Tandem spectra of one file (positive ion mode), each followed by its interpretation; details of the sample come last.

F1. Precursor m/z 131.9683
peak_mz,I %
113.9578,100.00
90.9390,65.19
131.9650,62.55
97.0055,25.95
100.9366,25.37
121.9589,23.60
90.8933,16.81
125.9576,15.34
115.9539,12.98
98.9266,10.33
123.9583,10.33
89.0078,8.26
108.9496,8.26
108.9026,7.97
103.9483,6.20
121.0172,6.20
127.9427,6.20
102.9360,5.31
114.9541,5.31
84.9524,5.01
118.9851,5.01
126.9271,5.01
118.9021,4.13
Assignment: Likely inorganic or metal-containing ion. It comes off at 607 s.

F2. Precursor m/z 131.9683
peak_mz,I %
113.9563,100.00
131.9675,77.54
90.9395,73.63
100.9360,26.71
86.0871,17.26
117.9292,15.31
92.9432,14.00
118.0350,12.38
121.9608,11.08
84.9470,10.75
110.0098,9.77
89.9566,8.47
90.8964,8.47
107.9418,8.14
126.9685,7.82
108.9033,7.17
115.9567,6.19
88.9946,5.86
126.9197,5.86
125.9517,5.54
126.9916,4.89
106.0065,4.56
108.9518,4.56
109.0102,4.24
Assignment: Likely inorganic or metal-containing ion. It comes off at 608 s.

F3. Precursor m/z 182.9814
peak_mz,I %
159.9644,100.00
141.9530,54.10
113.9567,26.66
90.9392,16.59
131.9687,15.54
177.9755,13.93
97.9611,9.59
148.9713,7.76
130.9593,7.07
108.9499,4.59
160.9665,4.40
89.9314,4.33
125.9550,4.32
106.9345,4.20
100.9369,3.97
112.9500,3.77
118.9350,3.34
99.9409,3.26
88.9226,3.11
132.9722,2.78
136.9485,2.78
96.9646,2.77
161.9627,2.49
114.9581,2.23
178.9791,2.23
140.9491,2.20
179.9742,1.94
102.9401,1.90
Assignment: Likely inorganic or metal-containing ion. It comes off at 608 s.

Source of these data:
Organism listed for the study: Homo sapiens
MS platform: maXis
Run details: extract: SPE, 100% methanol elution; setting: aerobic; method: C18 reverse phase, positive ESI, maXis Impact HD; material: culture supernatant; strain: Escherichia coli MS 115-1; medium: tryptic soy broth
Dataset: HMP cultures full set
MassIVE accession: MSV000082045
